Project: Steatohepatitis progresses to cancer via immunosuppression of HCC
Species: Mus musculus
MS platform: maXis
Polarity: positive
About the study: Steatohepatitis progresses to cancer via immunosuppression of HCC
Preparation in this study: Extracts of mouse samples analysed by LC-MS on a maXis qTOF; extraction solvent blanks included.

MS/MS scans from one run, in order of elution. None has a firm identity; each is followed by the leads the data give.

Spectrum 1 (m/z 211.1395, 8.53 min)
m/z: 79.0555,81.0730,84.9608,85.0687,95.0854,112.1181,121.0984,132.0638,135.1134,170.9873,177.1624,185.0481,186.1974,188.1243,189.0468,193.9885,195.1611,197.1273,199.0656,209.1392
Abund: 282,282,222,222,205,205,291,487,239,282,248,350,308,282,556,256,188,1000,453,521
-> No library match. No formula scored well.

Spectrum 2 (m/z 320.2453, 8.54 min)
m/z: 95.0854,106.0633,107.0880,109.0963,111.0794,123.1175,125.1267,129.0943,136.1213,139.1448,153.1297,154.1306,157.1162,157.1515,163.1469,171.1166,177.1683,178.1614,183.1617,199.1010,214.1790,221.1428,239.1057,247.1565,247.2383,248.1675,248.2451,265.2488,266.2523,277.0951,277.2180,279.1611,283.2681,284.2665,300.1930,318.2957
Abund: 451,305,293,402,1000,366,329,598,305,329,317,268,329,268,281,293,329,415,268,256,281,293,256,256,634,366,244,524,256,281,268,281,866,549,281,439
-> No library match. No formula scored well. Neutral losses: HCl to 284.2665. Low-mass fragments fit 95.0854 C7H11+.

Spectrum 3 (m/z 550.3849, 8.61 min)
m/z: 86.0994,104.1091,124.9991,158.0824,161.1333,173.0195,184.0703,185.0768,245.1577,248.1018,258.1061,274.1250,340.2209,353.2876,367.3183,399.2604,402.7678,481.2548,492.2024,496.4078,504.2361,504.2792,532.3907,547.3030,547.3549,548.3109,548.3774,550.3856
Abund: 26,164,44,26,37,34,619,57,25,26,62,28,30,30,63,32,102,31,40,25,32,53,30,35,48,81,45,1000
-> Composition C28H57NO7P+; not identified further. This scan alone may not settle the call.

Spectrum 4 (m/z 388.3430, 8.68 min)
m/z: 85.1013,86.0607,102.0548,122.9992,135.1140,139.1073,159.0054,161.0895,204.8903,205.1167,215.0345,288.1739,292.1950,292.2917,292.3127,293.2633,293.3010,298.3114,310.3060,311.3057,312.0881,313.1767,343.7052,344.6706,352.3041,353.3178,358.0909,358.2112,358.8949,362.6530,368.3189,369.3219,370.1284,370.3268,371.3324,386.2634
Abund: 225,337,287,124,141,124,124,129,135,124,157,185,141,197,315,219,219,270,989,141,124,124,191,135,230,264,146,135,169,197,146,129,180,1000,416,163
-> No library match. No formula scored well. Low-mass fragments fit 102.0548 C4H8NO2+, 86.0607 C4H8NO+, 85.1013 C6H13+.

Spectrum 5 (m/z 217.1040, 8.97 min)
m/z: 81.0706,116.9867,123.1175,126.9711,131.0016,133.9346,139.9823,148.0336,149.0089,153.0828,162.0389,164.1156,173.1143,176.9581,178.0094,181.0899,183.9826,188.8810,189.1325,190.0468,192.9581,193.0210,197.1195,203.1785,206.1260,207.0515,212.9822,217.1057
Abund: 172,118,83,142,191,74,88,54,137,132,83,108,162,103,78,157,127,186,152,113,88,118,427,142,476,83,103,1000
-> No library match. No formula scored well. Neutral losses: CO2 to 173.1143. Low-mass fragments fit 81.0706 C6H9+.

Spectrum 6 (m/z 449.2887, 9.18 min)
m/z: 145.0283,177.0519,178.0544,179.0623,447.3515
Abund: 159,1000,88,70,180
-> Ion C26H41O6+, likely [M+H]+ of C26H40O6; structure open. Some main peaks are unassigned, so the spectrum may be mixed.

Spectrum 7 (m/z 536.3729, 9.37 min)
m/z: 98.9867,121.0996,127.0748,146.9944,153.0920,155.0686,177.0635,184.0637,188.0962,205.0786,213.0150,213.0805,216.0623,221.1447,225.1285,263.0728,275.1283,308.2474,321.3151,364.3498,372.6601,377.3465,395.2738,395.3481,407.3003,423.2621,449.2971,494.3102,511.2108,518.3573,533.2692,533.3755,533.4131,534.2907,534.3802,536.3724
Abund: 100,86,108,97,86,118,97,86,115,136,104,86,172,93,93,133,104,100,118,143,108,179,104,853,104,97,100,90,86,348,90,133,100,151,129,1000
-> Best ion formula, uncertain: C27H55NO7P+. This scan alone may not settle the call.
Peak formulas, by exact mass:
121.0996 C9H13+
127.0748 C7H11O2+
155.0686 C8H11O3+
213.0150 C5H10O7P+
216.0623 C5H15NO6P+
321.3151 C22H41O+
395.3481 C25H47O3+
423.2621 C24H40O4P+
449.2971 C23H46O6P+ (loss of C4H9NO)
518.3573 C27H53NO6P+ (loss of H2O)
536.3724 C27H55NO7P+ precursor

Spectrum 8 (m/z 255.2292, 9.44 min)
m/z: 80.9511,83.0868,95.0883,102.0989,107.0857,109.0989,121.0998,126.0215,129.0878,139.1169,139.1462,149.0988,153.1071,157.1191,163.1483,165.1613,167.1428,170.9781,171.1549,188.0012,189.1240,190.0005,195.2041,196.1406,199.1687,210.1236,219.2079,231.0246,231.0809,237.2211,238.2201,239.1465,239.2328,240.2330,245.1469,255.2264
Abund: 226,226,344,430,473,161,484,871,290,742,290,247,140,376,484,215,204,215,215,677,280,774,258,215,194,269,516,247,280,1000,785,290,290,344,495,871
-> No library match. No formula scored well. Neutral losses: 2 H2O to 219.2079. Low-mass fragments fit 139.1462 C10H19+.

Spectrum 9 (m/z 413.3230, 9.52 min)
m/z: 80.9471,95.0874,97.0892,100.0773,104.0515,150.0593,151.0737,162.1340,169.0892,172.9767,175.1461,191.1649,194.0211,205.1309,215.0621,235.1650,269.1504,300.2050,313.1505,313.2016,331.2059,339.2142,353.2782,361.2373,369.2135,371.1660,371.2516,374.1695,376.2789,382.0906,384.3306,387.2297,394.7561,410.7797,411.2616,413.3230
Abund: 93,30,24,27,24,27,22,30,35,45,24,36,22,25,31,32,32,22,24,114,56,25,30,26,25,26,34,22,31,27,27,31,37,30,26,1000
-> Best ion formula, uncertain: C22H46NaO5+. Another ion of the same compound would help confirm this.

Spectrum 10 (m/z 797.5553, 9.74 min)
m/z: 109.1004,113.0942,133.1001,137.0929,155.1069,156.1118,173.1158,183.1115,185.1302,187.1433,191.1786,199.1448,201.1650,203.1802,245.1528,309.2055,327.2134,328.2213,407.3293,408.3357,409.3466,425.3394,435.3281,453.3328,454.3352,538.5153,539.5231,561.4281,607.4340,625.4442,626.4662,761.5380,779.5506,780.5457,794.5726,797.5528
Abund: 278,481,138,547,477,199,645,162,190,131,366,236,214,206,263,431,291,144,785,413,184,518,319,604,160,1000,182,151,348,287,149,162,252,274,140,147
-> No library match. No formula scored well. Low-mass fragments fit 155.1069 C9H15O2+, 133.1001 C10H13+, 109.1004 C8H13+.

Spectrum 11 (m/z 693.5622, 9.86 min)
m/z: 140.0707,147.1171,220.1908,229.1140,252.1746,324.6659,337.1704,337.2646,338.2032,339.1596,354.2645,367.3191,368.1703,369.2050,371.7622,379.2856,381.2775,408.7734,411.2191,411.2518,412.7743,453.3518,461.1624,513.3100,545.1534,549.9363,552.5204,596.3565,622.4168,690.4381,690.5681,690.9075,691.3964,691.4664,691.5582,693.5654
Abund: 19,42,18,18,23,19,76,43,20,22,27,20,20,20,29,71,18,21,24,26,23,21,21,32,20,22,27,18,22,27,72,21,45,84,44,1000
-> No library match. No formula scored well. Low-mass fragments fit 147.1171 C11H15+, 140.0707 C7H10NO2+.

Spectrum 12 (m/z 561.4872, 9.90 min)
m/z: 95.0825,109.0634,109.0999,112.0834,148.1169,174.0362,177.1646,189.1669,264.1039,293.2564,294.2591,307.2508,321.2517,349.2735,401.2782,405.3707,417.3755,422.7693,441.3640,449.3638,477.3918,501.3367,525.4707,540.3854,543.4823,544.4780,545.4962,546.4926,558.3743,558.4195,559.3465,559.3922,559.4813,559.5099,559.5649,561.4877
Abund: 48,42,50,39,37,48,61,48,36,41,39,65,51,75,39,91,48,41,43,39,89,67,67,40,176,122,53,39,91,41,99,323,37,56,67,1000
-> Best ion formula, uncertain: C36H65O4+. This scan alone may not settle the call.

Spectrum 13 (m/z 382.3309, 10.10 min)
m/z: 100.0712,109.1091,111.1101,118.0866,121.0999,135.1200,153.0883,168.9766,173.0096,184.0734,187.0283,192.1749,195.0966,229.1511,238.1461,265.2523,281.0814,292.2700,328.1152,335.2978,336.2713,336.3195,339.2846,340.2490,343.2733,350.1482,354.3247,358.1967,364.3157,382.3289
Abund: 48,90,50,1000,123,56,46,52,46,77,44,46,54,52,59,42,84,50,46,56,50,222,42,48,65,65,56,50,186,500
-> Tentatively the lipid FA 18:1 amide of valine (C23H43NO3, [M+H]+).
Peak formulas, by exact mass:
118.0866 C5H12NO2+
121.0999 C9H13+
192.1749 C13H22N+
265.2523 C18H33O+
382.3289 C23H44NO3+ precursor

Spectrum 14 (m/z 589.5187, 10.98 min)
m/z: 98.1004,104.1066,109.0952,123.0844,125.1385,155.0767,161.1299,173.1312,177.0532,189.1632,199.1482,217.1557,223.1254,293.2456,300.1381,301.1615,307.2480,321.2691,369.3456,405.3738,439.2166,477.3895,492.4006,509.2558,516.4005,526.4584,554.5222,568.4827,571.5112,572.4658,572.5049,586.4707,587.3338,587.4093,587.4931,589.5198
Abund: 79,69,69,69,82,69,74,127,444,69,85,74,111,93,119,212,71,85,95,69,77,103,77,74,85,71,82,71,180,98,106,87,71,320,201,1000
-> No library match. No formula scored well. Low-mass fragments fit 104.1066 C5H14NO+.

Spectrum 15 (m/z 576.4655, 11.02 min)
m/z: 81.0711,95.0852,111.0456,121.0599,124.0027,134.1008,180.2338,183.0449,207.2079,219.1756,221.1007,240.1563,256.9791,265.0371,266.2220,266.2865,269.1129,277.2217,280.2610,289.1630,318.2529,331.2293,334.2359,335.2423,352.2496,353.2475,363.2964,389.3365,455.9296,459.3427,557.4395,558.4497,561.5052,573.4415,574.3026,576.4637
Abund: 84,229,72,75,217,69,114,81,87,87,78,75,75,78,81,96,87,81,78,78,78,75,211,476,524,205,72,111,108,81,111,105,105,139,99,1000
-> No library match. No formula scored well. Low-mass fragments fit 95.0852 C7H11+.

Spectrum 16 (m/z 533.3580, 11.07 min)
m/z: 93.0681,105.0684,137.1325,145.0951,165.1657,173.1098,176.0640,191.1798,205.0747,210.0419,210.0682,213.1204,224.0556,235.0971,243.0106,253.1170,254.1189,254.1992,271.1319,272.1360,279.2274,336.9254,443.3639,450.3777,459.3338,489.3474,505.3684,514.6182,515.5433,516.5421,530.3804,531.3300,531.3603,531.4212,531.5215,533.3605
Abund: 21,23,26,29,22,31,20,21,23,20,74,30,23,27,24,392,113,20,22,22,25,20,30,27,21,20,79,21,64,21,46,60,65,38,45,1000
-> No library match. No formula scored well. Low-mass fragments fit 145.0951 C6H13N2O2+, 137.1325 C10H17+.
